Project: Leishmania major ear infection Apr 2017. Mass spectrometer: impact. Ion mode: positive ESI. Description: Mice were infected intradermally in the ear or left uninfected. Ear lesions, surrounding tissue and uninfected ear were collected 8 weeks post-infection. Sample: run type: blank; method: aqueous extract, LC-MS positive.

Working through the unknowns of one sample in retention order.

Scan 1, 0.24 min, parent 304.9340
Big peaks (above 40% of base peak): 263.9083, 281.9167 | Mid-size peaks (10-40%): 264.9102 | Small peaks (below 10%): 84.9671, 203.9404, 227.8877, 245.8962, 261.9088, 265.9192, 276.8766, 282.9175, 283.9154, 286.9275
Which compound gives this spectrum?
Reads as inorganic or metal-containing ion. Confidence 0.80.

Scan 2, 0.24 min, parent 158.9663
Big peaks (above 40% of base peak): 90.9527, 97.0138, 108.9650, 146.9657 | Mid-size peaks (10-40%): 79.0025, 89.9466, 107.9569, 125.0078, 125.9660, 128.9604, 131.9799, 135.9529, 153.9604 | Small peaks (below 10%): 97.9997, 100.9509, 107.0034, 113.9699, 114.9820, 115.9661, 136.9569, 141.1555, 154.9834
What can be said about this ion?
Reads as inorganic or metal-containing ion. This scan alone may not settle the call. Confidence 0.78.

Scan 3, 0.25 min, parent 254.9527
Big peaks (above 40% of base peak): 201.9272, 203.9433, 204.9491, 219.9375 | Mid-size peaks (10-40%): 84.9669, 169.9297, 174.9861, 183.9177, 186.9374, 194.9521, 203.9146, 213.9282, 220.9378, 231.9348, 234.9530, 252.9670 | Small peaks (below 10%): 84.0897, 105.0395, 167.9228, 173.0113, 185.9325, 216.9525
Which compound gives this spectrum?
Reads as inorganic or metal-containing ion. Confidence 0.80.

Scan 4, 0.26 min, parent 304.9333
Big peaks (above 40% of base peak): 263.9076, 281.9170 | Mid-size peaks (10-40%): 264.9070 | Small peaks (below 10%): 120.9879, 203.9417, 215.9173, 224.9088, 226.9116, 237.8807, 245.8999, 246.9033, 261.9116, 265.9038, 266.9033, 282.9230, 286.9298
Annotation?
Reads as inorganic or metal-containing ion. Confidence 0.80.

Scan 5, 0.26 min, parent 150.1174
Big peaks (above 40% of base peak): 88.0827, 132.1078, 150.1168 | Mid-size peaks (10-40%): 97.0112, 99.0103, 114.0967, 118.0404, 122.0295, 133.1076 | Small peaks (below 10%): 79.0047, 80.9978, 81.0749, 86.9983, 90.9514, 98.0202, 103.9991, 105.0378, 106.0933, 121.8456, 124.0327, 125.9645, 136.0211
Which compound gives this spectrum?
Mass differences fit H2O to 132.1078, 2 H2O to 114.0967.

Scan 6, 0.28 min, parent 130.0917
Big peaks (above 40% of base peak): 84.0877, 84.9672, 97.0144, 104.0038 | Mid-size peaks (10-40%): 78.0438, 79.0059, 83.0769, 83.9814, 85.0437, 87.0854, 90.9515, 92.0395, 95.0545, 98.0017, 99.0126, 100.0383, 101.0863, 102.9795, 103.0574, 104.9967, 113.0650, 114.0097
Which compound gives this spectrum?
Mass differences fit NH3 to 113.0650, H2O + NH3 to 95.0545, HNCO to 87.0854, CH2O2 to 84.0877.

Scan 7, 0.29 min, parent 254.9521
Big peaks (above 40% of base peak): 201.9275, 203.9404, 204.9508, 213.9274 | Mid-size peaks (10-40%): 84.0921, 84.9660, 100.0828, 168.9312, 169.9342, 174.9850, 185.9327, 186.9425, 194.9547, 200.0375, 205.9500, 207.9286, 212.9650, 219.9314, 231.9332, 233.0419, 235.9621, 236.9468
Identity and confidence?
Reads as inorganic or metal-containing ion. This scan alone may not settle the call. Confidence 0.78.

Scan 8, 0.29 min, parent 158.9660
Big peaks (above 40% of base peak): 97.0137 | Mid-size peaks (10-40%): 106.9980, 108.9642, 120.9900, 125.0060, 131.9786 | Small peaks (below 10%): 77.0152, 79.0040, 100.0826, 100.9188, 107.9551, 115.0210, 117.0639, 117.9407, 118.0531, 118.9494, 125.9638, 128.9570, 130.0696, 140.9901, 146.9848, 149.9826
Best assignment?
Reads as inorganic or metal-containing ion. This scan alone may not settle the call. Confidence 0.78.
